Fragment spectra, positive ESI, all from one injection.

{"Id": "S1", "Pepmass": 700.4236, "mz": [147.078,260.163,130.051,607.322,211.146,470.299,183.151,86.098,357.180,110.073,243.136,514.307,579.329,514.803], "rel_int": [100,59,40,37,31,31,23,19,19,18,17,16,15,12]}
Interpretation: Fragments with one fitting formula: 86.098 C5H12N+. Possible markers: 86.098 (leucine or isoleucine immonium). Retention time: 4.4 min.

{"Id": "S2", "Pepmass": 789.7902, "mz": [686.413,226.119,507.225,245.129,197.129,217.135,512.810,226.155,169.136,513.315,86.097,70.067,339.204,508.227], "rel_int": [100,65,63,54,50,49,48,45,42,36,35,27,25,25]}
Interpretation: Fragments with one fitting formula: 169.136 C9H17N2O+, 86.097 C5H12N+. Possible markers: 86.097 (leucine or isoleucine immonium). Retention time: 4.5 min.

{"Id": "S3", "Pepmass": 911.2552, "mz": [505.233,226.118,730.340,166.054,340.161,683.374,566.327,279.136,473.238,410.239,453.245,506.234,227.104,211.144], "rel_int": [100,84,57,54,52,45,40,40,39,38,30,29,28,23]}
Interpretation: No confident match or formula. Retention time: 5.0 min.

{"Id": "S4", "Pepmass": 329.2779, "mz": [149.059,105.034,165.054,84.081,121.028,130.085,81.070,93.069,119.087,121.101,147.111,137.095,109.102,107.086], "rel_int": [100,38,30,19,15,8,6,6,6,6,5,5,5,5], "assignment": ["C9H9O2+","C7H5O+","","C5H10N+","C7H5O2+","C6H12NO2+","C6H9+","C7H9+","C9H11+","C9H13+","C6H15N2O2+","C9H13O+","C8H13+","C8H11+"]}
Interpretation: Best ion formula, uncertain: C18H37N2O3+. Likely class: Carboxylic acids and derivatives. Confidence 0.72. Retention time: 5.2 min.
Ranked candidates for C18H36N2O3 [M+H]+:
  0.09 Lauroyl Lysine, CCCCCCCCCCCC(=O)NCCCCC(N)C(=O)O
  0.07 Lys-C12:0, CCCCCCCCCCCC(=O)NC(CCCCN)C(=O)O
  0.84 not listed

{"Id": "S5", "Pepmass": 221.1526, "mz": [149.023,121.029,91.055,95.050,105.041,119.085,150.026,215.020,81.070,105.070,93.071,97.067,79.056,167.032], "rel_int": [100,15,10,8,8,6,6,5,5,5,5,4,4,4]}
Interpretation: Best ion formula, uncertain: C14H21O2+. Some main peaks are unassigned, so the spectrum may be mixed. Retention time: 5.2 min.

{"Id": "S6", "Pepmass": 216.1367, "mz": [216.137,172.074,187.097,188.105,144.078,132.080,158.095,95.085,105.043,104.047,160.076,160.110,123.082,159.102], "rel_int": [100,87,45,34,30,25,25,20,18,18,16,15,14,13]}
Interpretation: Neutral losses: C2H4 to 188.105, C4H8 to 160.076. Retention time: 5.4 min.

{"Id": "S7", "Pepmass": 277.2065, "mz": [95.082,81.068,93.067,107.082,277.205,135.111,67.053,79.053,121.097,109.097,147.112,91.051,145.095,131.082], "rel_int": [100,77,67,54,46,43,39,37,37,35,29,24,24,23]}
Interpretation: Unassigned. Retention time: 6.7 min.

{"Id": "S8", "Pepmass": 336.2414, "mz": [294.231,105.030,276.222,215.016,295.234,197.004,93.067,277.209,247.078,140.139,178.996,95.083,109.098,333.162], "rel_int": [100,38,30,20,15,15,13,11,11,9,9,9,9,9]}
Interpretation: Neutral losses: C2H2O to 294.231, C2H4O2 to 276.222. Retention time: 6.7 min.

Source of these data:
Source: Homo sapiens
Acquired on: maXis
Preparation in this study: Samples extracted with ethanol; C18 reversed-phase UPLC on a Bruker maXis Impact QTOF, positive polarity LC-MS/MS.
Clinical group: healthy late preterm infant
Method: C18 RP-UPLC maXis Impact positive mode
Material: oral cavity swab
Tags: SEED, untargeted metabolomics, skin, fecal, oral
